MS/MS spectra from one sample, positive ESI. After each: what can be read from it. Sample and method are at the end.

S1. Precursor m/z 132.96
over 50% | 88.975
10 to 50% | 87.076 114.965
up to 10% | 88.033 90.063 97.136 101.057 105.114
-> Reads as inorganic or metal-containing ion. A better scan would help confirm this. Estimated probability 0.78. RT = 7.1 min

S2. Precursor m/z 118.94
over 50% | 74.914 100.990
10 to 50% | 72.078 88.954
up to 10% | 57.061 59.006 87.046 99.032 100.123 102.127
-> Reads as inorganic or metal-containing ion. A better scan would help confirm this. Estimated probability 0.78. RT = 7.1 min

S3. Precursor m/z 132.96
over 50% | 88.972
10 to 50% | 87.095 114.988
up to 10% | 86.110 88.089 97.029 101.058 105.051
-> Reads as inorganic or metal-containing ion. A better scan would help confirm this. Estimated probability 0.78. RT = 7.2 min

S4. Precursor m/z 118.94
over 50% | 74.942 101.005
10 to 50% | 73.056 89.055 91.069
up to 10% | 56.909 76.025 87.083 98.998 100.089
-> Reads as inorganic or metal-containing ion. A better scan would help confirm this. Estimated probability 0.78. RT = 7.2 min

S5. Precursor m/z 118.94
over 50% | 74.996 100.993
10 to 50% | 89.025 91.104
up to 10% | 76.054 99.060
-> Reads as inorganic or metal-containing ion. A better scan would help confirm this. Estimated probability 0.78. RT = 7.2 min

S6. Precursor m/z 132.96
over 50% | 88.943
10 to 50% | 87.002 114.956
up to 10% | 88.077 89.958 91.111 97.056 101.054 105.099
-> Reads as inorganic or metal-containing ion. A better scan would help confirm this. Estimated probability 0.78. RT = 7.2 min

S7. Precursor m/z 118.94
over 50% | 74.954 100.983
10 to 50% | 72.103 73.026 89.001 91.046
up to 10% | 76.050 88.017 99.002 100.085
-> Reads as inorganic or metal-containing ion. Estimated probability 0.80. RT = 7.2 min

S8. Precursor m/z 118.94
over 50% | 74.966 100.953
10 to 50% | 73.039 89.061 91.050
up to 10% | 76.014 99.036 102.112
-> Reads as inorganic or metal-containing ion. A better scan would help confirm this. Estimated probability 0.78. RT = 7.2 min

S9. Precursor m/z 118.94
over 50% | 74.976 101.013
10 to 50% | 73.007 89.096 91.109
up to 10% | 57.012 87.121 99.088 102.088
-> Reads as inorganic or metal-containing ion. A better scan would help confirm this. Estimated probability 0.78. RT = 7.2 min

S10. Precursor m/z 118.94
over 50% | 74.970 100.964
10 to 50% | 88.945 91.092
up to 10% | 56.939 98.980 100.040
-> Reads as inorganic or metal-containing ion. Estimated probability 0.80. RT = 7.2 min

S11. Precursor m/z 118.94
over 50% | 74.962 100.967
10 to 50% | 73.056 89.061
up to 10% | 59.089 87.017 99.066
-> Reads as inorganic or metal-containing ion. Estimated probability 0.80. RT = 7.3 min

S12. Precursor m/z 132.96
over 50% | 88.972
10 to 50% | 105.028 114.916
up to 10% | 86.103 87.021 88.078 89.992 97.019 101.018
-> Reads as inorganic or metal-containing ion. A better scan would help confirm this. Estimated probability 0.78. RT = 7.3 min

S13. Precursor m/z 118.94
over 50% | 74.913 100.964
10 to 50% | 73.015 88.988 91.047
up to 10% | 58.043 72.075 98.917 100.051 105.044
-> Reads as inorganic or metal-containing ion. A better scan would help confirm this. Estimated probability 0.78. RT = 7.3 min

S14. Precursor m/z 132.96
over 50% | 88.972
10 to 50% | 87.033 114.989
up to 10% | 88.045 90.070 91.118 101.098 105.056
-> Reads as inorganic or metal-containing ion. A better scan would help confirm this. Estimated probability 0.78. RT = 7.3 min

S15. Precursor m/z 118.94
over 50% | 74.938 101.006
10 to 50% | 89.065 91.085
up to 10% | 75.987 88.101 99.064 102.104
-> Reads as inorganic or metal-containing ion. A better scan would help confirm this. Estimated probability 0.78. RT = 7.3 min

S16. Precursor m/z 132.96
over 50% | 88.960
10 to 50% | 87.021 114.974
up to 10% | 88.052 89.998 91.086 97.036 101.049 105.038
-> Reads as inorganic or metal-containing ion. Estimated probability 0.80. RT = 7.3 min

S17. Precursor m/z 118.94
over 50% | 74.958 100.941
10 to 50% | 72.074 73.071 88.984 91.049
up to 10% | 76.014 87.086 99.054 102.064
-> Reads as inorganic or metal-containing ion. A better scan would help confirm this. Estimated probability 0.78. RT = 7.3 min

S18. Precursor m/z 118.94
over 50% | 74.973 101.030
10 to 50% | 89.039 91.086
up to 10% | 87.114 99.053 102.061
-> Reads as inorganic or metal-containing ion. A better scan would help confirm this. Estimated probability 0.78. RT = 7.3 min

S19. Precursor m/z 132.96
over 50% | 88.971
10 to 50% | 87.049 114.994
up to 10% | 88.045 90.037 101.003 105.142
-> Reads as inorganic or metal-containing ion. A better scan would help confirm this. Estimated probability 0.78. RT = 7.4 min

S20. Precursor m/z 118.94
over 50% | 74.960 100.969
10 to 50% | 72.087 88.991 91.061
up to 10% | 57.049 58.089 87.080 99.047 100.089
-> Reads as inorganic or metal-containing ion. Estimated probability 0.80. RT = 7.4 min

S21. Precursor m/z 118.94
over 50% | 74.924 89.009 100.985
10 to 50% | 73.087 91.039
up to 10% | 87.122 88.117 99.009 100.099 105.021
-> Reads as inorganic or metal-containing ion. A better scan would help confirm this. Estimated probability 0.78. RT = 7.4 min

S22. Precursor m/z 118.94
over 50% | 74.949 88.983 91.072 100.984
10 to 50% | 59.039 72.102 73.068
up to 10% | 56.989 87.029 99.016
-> Reads as inorganic or metal-containing ion. A better scan would help confirm this. Estimated probability 0.78. RT = 7.4 min

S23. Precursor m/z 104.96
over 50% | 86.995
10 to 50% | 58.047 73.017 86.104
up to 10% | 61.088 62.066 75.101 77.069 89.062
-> Reads as inorganic or metal-containing ion. A better scan would help confirm this. Estimated probability 0.78. RT = 7.4 min

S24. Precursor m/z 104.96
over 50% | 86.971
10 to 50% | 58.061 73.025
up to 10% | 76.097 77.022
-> Reads as inorganic or metal-containing ion. Estimated probability 0.80. RT = 7.5 min

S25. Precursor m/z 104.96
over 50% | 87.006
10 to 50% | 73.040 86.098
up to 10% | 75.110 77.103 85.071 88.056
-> Reads as inorganic or metal-containing ion. A better scan would help confirm this. Estimated probability 0.78. RT = 7.5 min

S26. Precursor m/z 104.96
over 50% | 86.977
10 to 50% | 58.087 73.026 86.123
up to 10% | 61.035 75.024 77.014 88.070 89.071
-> Reads as inorganic or metal-containing ion. A better scan would help confirm this. Estimated probability 0.78. RT = 7.5 min

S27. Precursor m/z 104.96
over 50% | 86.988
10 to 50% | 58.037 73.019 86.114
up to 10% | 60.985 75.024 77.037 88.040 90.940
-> Reads as inorganic or metal-containing ion. A better scan would help confirm this. Estimated probability 0.78. RT = 7.5 min

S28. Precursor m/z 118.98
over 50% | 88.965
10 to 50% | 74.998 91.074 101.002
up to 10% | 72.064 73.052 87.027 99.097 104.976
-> Reads as inorganic or metal-containing ion. A better scan would help confirm this. Estimated probability 0.78. RT = 7.6 min

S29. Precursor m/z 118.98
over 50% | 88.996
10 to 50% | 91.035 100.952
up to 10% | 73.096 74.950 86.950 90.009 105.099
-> Reads as inorganic or metal-containing ion. A better scan would help confirm this. Estimated probability 0.78. RT = 7.6 min

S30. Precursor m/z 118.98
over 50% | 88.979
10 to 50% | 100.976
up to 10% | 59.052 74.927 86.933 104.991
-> Reads as inorganic or metal-containing ion. Estimated probability 0.65. RT = 7.6 min

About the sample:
Mass spectrometer: LTQ Orbitrap Velos (Thermo Scientific)
Run type: pooled QC
Study: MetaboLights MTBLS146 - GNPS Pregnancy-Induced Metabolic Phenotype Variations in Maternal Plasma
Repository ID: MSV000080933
